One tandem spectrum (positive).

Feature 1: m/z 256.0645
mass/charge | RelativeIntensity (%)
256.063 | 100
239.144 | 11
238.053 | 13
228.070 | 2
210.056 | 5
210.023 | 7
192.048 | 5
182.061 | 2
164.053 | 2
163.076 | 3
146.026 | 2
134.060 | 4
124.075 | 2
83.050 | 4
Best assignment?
Losses from the precursor: CO to 228.070, C2H6O to 210.023. Small ions: 83.050 C5H7O+. Eluted at 20 s.

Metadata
Organism: Mus musculus
Health: control
Enos background: +/+
Material: kidney
Genotype: db/m
Dataset: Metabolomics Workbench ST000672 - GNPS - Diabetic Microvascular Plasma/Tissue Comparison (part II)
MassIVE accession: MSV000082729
